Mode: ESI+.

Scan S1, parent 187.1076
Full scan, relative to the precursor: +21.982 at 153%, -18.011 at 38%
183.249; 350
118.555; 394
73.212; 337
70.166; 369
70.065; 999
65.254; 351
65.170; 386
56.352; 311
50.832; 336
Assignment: Composition C8H15N2O3+; not identified further. A better scan would help confirm this. Some main peaks are unassigned, so the spectrum may be mixed. Eluted at 1095 s. Energy setting: 50.

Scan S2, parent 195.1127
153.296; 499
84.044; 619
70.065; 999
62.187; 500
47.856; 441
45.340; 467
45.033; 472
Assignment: Likely formula C10H14N2O2 ([M+H]+, ion C10H15N2O2+). The spectrum may be mixed. Eluted at 1095 s. Energy setting: 50.
Fragment ions: 84.044 = C4H6NO+; 70.065 = C4H8N+; 45.033 = C2H5O+

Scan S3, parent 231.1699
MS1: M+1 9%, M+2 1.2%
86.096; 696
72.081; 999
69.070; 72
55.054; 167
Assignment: [M+H]+ of C11H22N2O3; a weak lead is ValylIsoleucine, CCC(C)C(NC(=O)C(N)C(C)C)C(=O)O or something close to it. Likely class: Carboxylic acids and derivatives. Eluted at 1096 s. Energy setting: 50.
Fragment ions: 86.096 = C5H12N+; 72.081 = C4H10N+; 69.070 = C5H9+; 55.054 = C4H7+

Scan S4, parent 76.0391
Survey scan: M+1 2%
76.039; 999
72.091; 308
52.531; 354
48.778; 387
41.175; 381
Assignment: Tentative composition C2H6NO2+. A better scan would help confirm this. Some main peaks are unassigned, so the spectrum may be mixed. Eluted at 1096 s. Energy setting: 50.

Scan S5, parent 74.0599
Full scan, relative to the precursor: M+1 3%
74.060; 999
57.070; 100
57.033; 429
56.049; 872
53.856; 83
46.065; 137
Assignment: Likely formula C3H7NO ([M+H]+, ion C3H8NO+). Eluted at 1096 s. Energy setting: 50.
Possible structures for C3H7NO [M+H]+ (probability): Aminoacetone, CC(=O)CN: 39%; Propanamide, CCC(N)=O: 9%; 2-aminoprop-2-en-1-ol, C=C(N)CO: 3%; something else: 49%
Fragment ions: 74.060 = C3H8NO+ (precursor); 57.033 = C3H5O+ (loss of NH3); 56.049 = C3H6N+ (loss of H2O); 46.065 = C2H8N+ (loss of CO)

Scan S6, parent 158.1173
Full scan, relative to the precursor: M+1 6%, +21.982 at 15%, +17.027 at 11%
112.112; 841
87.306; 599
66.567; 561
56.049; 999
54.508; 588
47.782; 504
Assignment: Composition C8H16NO2+; not identified further. A better scan would help confirm this. Some main peaks are unassigned, so the spectrum may be mixed. Eluted at 1096 s. Energy setting: 50.

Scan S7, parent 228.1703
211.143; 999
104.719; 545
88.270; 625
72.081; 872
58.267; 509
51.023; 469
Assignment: Tentative composition C11H22N3O2+. The spectrum may be mixed. Eluted at 1096 s. Energy setting: 50.
Fragment ions: 211.143 = C11H19N2O2+ (loss of NH3); 72.081 = C4H10N+; 51.023 = C4H3+

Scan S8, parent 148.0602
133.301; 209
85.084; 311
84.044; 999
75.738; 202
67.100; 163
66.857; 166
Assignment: Likely formula C5H9NO4 ([M+H]+, ion C5H10NO4+). Some main peaks are unassigned, so the spectrum may be mixed. The spectrum may be mixed. Eluted at 1096 s. Energy setting: 50.

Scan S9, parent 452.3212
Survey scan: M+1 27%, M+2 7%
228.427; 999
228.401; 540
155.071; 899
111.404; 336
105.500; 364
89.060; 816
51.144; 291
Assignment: Composition C22H46NO8+; not identified further. A better scan would help confirm this. Some main peaks are unassigned, so the spectrum may be mixed. Eluted at 1097 s. Energy setting: 50.

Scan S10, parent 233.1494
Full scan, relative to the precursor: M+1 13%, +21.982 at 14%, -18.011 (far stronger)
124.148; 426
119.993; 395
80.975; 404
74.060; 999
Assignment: Composition C10H21N2O4+; not identified further. Some main peaks are unassigned, so the spectrum may be mixed. Eluted at 1097 s. Energy setting: 50.

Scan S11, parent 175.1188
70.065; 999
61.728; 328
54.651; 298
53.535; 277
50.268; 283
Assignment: Composition C6H15N4O2+; not identified further. A better scan would help confirm this. Some main peaks are unassigned, so the spectrum may be mixed. The spectrum may be mixed. Eluted at 1097 s. Energy setting: 50.

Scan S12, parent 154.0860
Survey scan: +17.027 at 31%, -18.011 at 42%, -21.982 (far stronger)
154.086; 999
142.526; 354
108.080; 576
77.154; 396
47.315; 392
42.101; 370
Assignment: Composition C8H12NO2+; not identified further. A better scan would help confirm this. Eluted at 1097 s. Energy setting: 50.

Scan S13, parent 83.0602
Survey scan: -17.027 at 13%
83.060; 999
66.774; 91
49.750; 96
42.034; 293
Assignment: Composition C4H7N2+; not identified further. A better scan would help confirm this. Eluted at 1097 s. Energy setting: 50.
Fragment ions: 83.060 = C4H7N2+ (precursor); 42.034 = C2H4N+ (loss of C2H3N)

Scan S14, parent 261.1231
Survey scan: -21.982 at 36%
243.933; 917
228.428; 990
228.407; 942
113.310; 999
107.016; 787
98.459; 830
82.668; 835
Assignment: Composition C14H17N2O3+; not identified further. A better scan would help confirm this. Some main peaks are unassigned, so the spectrum may be mixed. Eluted at 1097 s. Energy setting: 50.

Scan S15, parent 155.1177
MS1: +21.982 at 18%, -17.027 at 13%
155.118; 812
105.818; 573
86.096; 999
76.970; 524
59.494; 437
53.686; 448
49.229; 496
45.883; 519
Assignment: Composition C8H15N2O+; not identified further. A better scan would help confirm this. Some main peaks are unassigned, so the spectrum may be mixed. Eluted at 1098 s. Energy setting: 50.

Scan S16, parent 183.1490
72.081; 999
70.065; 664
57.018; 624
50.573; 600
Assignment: Likely formula C10H18N2O ([M+H]+, ion C10H19N2O+). The spectrum may be mixed. Eluted at 1098 s. Energy setting: 50.
Possible structures for C10H18N2O [M+H]+ (probability): CC(C)C1CC(N(C)C)=CC(=O)N1: 10%; something else: 90%
Fragment ions: 72.081 = C4H10N+; 70.065 = C4H8N+

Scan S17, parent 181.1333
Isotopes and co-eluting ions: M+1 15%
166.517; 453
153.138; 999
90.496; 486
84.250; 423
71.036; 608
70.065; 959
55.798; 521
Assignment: Likely formula C10H16N2O ([M+H]+, ion C10H17N2O+). Eluted at 1098 s. Energy setting: 50.
Possible structures for C10H16N2O [M+H]+ (probability): Smipine, O=CN1CCCCC1C1=NCCC1: 21%; 2-(3,4-dihydro-2H-pyrrol-4-yl)piperidine-1-carbaldehyde, O=CN1CCCCC1C1C=NCC1: 4%; something else: 75%
Fragment ions: 153.138 = C9H17N2+ (loss of CO); 70.065 = C4H8N+

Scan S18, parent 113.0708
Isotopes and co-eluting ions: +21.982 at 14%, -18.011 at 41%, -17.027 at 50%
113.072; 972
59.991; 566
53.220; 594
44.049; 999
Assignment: Composition C5H9N2O+; not identified further. A better scan would help confirm this. Eluted at 1098 s. Energy setting: 50.

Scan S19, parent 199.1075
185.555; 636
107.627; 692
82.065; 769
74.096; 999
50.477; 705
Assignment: Tentative composition C9H15N2O3+. A better scan would help confirm this. Some main peaks are unassigned, so the spectrum may be mixed. The spectrum may be mixed. Eluted at 1098 s. Energy setting: 50.

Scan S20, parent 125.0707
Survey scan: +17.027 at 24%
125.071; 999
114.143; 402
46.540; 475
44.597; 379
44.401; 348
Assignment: Tentative composition C6H9N2O+. Possibly formed in the source. Some main peaks are unassigned, so the spectrum may be mixed. Eluted at 1098 s. Energy setting: 50.

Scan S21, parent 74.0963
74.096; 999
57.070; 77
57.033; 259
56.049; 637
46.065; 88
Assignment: Likely formula C4H11N ([M+H]+, ion C4H12N+). The spectrum may be mixed. Eluted at 1099 s. Energy setting: 50.

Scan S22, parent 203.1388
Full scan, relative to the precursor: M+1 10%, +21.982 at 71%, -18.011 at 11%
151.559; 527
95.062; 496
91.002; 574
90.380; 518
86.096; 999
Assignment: Composition C9H19N2O3+; not identified further. Some main peaks are unassigned, so the spectrum may be mixed. Eluted at 1099 s. Energy setting: 50.

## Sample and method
Mass spectrometer: Thermo Orbitrap Exploris 240
Run type: pooled QC
Sample metadata: material: Bacterial cells
Title: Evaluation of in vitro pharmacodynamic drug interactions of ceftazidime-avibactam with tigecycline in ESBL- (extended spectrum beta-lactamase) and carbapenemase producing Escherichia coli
